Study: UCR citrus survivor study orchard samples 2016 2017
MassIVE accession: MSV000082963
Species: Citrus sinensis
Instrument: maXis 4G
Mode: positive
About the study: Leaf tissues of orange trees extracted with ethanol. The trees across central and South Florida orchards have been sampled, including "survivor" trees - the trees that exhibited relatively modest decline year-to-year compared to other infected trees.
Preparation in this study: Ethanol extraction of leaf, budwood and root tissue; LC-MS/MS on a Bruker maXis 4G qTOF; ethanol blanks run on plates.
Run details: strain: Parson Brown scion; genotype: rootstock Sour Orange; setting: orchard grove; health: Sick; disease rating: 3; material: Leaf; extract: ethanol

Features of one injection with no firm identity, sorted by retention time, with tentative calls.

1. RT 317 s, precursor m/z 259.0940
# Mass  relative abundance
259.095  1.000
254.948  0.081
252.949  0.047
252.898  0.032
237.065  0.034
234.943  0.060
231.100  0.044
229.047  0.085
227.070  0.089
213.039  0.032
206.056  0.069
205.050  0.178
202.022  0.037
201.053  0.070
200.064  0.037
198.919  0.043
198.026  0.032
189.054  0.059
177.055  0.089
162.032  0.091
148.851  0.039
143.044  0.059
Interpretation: Tentative composition C15H15O4+.

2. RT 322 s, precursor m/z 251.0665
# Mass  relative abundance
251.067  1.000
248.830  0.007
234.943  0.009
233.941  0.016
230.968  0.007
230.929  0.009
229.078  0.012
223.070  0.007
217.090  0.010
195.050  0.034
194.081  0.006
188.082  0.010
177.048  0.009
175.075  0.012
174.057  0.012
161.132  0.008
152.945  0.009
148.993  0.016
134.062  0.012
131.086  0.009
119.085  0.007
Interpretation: Tentative composition C14H12NaO3+. A better scan would help confirm this.

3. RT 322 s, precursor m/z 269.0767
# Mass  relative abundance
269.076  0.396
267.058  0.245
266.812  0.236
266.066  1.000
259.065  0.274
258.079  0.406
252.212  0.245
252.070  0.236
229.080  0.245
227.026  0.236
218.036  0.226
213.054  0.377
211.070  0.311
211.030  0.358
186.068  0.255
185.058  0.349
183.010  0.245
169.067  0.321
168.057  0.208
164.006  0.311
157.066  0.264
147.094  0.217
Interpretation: Tentative composition C14H14NaO4+. A better scan would help confirm this. Much of the strong signal is not assigned to this ion.

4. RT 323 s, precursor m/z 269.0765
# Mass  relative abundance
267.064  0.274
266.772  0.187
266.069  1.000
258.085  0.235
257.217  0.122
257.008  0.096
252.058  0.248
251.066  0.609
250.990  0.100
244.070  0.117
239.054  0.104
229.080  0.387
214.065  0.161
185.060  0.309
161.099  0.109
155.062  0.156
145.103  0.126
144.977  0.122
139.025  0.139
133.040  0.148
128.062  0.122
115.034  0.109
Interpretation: Tentative composition C14H14NaO4+. A better scan would help confirm this. Much of the strong signal is not assigned to this ion.

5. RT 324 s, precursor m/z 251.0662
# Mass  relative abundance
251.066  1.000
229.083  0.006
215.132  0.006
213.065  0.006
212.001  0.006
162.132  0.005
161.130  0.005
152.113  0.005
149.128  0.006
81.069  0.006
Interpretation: Tentative composition C14H12NaO3+. A better scan would help confirm this.

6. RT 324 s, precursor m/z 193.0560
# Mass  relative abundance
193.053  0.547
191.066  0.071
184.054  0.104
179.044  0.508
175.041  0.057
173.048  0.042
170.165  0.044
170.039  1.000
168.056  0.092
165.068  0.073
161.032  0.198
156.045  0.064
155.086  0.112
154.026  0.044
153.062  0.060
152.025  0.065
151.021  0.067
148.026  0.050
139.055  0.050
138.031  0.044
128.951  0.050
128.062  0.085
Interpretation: Probably not a sample metabolite as such: calcium adduct ion, CaC6H17O2S+. Confidence 0.65.

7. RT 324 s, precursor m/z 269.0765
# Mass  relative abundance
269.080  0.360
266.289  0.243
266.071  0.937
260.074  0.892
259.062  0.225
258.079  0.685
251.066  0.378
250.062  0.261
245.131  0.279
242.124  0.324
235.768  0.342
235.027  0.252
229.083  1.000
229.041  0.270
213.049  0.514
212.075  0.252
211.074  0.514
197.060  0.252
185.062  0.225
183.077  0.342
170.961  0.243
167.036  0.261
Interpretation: Tentative composition C14H14NaO4+. Much of the strong signal is not assigned to this ion.

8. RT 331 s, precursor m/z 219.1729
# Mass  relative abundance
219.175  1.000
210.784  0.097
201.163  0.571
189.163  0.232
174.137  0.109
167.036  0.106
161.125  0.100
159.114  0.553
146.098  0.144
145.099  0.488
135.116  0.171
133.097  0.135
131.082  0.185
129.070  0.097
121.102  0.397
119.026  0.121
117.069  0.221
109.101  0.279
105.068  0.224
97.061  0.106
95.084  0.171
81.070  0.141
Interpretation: Precursor loses CH2O to 189.163. By mass alone: 145.099 C11H13+, 135.116 C10H15+, 117.069 C9H9+, 105.068 C8H9+, 95.084 C7H11+, 81.070 C6H9+.

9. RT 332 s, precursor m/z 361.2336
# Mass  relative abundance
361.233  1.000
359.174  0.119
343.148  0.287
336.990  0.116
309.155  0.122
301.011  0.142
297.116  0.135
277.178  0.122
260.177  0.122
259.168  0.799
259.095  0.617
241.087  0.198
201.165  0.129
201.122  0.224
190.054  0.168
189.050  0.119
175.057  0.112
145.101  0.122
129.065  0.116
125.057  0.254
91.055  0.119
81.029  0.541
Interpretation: Tentative composition C20H34NaO4+. A better scan would help confirm this.

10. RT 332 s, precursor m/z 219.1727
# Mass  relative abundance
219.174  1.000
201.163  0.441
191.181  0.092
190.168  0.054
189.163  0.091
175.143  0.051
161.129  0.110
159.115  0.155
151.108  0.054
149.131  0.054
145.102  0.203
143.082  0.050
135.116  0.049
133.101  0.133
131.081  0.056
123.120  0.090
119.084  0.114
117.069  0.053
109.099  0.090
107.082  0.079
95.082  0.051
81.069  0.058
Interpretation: The ion is C15H23O+.

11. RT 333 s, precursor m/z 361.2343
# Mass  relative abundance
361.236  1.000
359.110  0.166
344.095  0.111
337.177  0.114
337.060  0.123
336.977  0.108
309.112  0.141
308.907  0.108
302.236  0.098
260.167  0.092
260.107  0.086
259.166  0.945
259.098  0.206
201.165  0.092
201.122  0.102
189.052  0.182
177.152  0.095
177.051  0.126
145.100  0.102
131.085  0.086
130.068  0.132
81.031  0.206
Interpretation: Tentative composition C22H33O4+.

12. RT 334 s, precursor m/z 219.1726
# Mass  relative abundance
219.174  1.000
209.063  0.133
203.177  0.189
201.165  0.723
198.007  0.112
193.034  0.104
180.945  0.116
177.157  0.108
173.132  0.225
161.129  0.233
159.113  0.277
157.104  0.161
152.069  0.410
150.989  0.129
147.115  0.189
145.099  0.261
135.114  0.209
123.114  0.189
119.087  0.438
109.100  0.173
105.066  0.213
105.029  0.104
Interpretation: Precursor loses C2H6O to 173.132. By mass alone: 173.132 C13H17+, 147.115 C11H15+, 109.100 C8H13+.

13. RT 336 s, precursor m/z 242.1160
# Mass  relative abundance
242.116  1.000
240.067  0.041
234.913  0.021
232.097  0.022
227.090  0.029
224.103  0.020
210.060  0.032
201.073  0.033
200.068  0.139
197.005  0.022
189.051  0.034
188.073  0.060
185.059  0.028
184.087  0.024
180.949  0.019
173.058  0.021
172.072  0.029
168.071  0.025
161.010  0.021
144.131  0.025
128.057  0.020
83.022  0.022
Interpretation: The ion is C15H16NO2+.

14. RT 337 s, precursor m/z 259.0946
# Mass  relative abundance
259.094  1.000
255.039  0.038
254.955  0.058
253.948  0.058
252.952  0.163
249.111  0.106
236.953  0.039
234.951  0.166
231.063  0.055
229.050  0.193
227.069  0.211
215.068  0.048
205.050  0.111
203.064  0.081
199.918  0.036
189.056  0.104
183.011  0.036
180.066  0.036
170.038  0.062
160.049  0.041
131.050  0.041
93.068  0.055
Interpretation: The ion is C15H15O4+.

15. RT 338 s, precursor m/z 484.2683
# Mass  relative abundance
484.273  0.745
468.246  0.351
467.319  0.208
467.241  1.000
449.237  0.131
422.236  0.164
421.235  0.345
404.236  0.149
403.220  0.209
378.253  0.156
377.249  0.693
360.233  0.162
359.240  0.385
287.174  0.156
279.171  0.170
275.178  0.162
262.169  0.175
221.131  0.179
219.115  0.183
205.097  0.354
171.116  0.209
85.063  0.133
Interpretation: Precursor loses NH3 to 467.241. By mass alone: 171.116 C13H15+.

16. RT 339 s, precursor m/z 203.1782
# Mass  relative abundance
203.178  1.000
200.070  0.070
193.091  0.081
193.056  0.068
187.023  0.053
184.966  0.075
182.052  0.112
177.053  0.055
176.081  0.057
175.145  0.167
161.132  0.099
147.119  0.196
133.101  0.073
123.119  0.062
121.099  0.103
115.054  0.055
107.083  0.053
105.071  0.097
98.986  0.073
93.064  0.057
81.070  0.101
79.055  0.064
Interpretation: The ion is C15H23+.

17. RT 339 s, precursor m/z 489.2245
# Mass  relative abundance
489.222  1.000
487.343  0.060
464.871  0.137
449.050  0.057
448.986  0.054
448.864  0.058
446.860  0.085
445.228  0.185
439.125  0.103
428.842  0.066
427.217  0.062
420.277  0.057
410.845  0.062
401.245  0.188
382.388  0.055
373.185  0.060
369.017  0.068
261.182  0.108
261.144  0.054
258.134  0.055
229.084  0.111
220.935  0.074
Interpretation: Tentative composition C28H34NaO6+. A better scan would help confirm this.

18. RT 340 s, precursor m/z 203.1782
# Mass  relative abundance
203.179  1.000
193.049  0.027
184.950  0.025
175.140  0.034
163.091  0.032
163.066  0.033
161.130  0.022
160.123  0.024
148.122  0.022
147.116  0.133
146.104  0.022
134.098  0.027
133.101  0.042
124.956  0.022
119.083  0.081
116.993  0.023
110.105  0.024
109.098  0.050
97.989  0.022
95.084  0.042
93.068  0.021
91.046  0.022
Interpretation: The ion is C15H23+.

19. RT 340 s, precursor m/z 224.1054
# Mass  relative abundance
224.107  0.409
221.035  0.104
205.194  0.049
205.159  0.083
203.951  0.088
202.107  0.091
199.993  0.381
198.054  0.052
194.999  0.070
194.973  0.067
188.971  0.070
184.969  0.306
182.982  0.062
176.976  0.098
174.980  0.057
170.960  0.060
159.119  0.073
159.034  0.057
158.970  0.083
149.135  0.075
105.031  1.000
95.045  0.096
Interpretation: The ion is C15H14NO+. A better scan would help confirm this. Much of the strong signal is not assigned to this ion.

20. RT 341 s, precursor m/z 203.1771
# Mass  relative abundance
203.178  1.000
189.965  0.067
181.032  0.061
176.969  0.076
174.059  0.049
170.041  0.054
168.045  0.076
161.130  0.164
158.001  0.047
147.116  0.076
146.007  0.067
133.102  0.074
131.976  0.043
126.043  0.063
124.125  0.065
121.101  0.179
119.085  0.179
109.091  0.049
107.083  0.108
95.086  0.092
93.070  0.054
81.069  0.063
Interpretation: Tentative composition C15H23+.

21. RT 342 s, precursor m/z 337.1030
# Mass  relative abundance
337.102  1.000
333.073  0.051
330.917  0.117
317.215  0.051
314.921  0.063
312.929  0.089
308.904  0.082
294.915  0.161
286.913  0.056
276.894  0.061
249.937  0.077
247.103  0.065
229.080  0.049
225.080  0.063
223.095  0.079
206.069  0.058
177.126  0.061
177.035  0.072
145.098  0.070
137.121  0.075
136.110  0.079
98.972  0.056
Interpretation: The ion is C18H18NaO5+. Another ion of the same compound would help confirm this.

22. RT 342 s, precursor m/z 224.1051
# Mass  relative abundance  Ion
224.106  0.633  precursor
218.077  0.049
199.994  0.145
195.053  0.058
176.978  0.045
161.136  0.048
158.963  0.072
105.032  1.000  C7H5O+ (loss of C8H9N)
Interpretation: The ion is C15H14NO+. A better scan would help confirm this. Confidence 0.98.
